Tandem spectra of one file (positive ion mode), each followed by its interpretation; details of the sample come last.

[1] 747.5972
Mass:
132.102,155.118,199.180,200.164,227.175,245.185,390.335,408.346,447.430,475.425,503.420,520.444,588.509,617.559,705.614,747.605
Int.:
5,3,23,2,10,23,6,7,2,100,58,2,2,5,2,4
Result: Ranked ion formulas (unconfirmed): C41H84N2O7P+ (score 0.56, explains 95%); C43H79N4O6+ (score 0.12, explains 95%). The first would be C41H83N2O7P as [M+H]+. If C41H84N2O7P+: main product ions: 503.420 C29H60O4P+, 475.425 C28H60O3P+, 408.346 C25H46NO3+, 390.335 C25H44NO2+, 245.185 C12H25N2O3+, 227.175 C12H23N2O2+, 199.180 C11H23N2O+, 132.102 C6H14NO2+. It comes off at 1005 s.

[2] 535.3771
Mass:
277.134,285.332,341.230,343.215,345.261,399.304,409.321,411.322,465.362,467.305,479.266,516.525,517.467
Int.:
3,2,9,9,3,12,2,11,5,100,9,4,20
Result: Ion formula probably C35H51O4+. A better scan would help confirm this. Much of the strong signal is not assigned to this ion. It comes off at 1018 s.

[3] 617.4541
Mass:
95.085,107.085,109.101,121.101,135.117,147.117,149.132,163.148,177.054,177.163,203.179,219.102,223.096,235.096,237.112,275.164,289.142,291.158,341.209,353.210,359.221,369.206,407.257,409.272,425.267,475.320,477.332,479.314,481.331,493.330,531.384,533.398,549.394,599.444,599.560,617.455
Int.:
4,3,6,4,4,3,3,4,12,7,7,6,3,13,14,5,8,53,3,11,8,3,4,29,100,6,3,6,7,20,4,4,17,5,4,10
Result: Neutral losses: C5H8 to 549.394. Ranked ion formulas (unconfirmed): C41H61O4+ (score 0.87, explains 100%). The first would be C41H60O4 as [M+H]+. If C41H61O4+: peaks explained: 599.444 C41H59O3+, 549.394 C36H53O4+, 493.330 C32H45O4+, 481.331 C31H45O4+, 479.314 C31H43O4+, 475.320 C32H43O3+, 425.267 C27H37O4+, 409.272 C27H37O3+, 359.221 C22H31O4+, 353.210 C23H29O3+, 291.158 C17H23O4+, 289.142 C17H21O4+, 275.164 C17H23O3+, 237.112 C13H17O4+, 235.096 C13H15O4+, 219.102 C13H15O3+, 203.179 C15H23+, 177.163 C13H21+, 177.054 C10H9O3+, 109.101 C8H13+. It comes off at 1005 s.

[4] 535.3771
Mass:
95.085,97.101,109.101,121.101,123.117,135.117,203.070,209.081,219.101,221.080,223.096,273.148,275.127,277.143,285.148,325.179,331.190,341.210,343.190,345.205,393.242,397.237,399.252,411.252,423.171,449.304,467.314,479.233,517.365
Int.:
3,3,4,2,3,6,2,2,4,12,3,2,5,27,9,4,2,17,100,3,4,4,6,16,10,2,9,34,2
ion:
-,-,C8H13+,-,-,C10H15+,-,-,C13H15O3+,C12H13O4+,-,-,C16H19O4+,C16H21O4+,C18H21O3+,-,-,C22H29O3+,C21H27O4+,-,-,-,C25H35O4+,C26H35O4+,-,-,C30H43O4+,-,-
Result: Ion formula probably C35H51O4+. Estimated probability 0.76. It comes off at 1018 s.

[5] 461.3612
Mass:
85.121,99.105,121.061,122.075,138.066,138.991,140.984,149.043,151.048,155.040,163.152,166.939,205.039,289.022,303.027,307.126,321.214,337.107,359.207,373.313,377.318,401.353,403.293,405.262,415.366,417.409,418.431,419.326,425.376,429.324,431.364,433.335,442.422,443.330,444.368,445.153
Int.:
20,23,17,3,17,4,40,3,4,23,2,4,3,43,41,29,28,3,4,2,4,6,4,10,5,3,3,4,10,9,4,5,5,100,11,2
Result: The ion is C29H49O4+. A better scan would help confirm this. Much of the strong signal is not assigned to this ion. It comes off at 1002 s.

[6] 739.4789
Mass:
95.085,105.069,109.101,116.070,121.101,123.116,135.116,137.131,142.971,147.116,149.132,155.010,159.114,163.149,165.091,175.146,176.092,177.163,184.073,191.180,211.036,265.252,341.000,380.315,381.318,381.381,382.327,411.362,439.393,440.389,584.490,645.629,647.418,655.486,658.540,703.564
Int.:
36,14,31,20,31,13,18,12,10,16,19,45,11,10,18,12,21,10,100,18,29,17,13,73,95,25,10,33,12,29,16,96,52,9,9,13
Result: Low-mass fragments fit 149.132 C11H17+, 147.116 C11H15+, 137.131 C10H17+, 135.116 C10H15+, 123.116 C9H15+, 121.101 C9H13+, 116.070 C5H10NO2+, 109.101 C8H13+, 105.069 C8H9+, 95.085 C7H11+. It comes off at 1011 s.

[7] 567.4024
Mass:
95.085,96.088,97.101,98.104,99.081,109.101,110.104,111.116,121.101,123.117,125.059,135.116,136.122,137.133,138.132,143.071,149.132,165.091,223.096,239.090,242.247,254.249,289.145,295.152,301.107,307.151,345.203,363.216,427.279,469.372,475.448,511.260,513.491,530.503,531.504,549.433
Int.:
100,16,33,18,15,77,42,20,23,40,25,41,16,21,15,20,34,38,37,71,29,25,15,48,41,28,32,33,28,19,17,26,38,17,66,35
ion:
C7H11+,-,C7H13+,-,C6H11O+,C8H13+,-,C8H15+,C9H13+,C9H15+,C7H9O2+,C10H15+,-,C10H17+,-,-,C11H17+,C10H13O2+,C12H15O4+,C12H15O5+,-,-,-,C16H23O5+,C17H17O5+,C17H23O5+,-,C21H31O5+,-,-,-,-,-,-,-,-
Result: Ion C36H55O5+, likely [M+H]+ of C36H54O5; structure open. A better scan would help confirm this. Estimated probability 0.83. It comes off at 1013 s.

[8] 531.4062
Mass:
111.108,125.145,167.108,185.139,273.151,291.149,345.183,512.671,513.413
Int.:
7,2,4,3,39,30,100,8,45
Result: Ion formula probably C30H59O5S+. A better scan would help confirm this. Much of the strong signal is not assigned to this ion. It comes off at 1022 s.

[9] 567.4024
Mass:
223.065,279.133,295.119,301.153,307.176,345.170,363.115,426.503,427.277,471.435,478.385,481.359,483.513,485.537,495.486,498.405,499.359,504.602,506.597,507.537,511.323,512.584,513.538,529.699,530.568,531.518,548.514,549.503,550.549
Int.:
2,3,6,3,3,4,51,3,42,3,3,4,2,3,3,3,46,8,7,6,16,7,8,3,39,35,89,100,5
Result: The ion is C36H55O5+. A better scan would help confirm this. Much of the strong signal is not assigned to this ion. It comes off at 1013 s.

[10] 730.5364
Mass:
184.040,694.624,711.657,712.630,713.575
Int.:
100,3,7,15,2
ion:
C11H6NO2+,-,-,-,-
Result: Ion formula probably C40H77NO8P+. Estimated probability 0.72. It comes off at 1017 s.

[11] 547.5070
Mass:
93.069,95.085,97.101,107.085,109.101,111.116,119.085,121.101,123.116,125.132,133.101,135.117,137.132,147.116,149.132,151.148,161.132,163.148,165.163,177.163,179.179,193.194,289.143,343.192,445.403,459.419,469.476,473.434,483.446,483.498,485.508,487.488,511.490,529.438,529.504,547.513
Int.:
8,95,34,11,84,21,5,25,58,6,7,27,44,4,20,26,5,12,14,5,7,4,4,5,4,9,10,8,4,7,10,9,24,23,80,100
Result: Low-mass fragments fit 165.163 C12H21+, 163.148 C12H19+, 161.132 C12H17+, 151.148 C11H19+, 149.132 C11H17+, 137.132 C10H17+, 135.117 C10H15+, 133.101 C10H13+, 125.132 C9H17+, 123.116 C9H15+, 121.101 C9H13+, 119.085 C9H11+, 111.116 C8H15+, 109.101 C8H13+, 107.085 C8H11+, 97.101 C7H13+, 95.085 C7H11+, 93.069 C7H9+. It comes off at 1015 s.

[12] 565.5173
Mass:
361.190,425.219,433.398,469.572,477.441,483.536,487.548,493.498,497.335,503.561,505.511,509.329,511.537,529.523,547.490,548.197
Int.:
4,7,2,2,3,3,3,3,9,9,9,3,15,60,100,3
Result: The ion is C36H69O4+. A better scan would help confirm this. Much of the strong signal is not assigned to this ion. It comes off at 1013 s.

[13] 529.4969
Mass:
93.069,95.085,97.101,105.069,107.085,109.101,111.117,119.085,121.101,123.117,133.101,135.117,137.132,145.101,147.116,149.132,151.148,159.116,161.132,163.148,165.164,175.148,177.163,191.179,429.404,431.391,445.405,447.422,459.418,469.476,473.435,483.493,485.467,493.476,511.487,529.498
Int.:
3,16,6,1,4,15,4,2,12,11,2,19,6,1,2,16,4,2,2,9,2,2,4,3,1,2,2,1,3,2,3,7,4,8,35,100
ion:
C7H9+,C7H11+,C7H13+,-,C8H11+,C8H13+,C8H15+,C9H11+,C9H13+,C9H15+,C10H13+,C10H15+,C10H17+,C11H13+,C11H15+,C11H17+,C11H19+,C12H15+,C12H17+,C12H19+,C12H21+,C13H19+,C13H21+,C14H23+,-,-,C30H53O2+,-,C31H55O2+,C34H61+,C32H57O2+,C35H63+,-,C36H61+,C36H63O+,C36H65O2+ precursor
Result: Ion formula probably C36H65O2+. Estimated probability 0.78. It comes off at 1015 s.

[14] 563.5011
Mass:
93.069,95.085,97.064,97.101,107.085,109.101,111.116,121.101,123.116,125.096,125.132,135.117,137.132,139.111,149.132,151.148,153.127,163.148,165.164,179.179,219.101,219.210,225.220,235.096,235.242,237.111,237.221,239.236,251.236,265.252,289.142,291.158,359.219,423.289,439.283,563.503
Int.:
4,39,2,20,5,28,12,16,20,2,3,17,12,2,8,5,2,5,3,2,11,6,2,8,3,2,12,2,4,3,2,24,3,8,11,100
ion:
C7H9+,C7H11+,C6H9O+,C7H13+,C8H11+,C8H13+,C8H15+,C9H13+,C9H15+,C8H13O+,C9H17+,C10H15+,C10H17+,C9H15O+,C11H17+,C11H19+,C10H17O+,C12H19+,C12H21+,C13H23+,-,C16H27+,C15H29O+,-,C17H31+,-,C16H29O+,C16H31O+,C17H31O+,C18H33O+,-,-,-,-,-,C36H67O4+ precursor
Result: Ion formula probably C36H67O4+. It comes off at 1006 s.

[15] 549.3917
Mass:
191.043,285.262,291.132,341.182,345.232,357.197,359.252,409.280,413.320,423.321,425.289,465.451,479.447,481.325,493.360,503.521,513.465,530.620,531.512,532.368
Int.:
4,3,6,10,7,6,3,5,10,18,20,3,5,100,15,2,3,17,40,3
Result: Ion formula probably C36H53O4+. A better scan would help confirm this. Much of the strong signal is not assigned to this ion. It comes off at 1008 s.

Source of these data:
Source given for the study: soil microbial community
Instrument: LTQ Orbitrap Velos Pro
Sample: material: arid grassland soil; time: 30 min after wet-up; method: LC-MS/MS positive mode, reversed-phase lipidomics; treatment: rewetting with water to 19% gravimetric water
Title: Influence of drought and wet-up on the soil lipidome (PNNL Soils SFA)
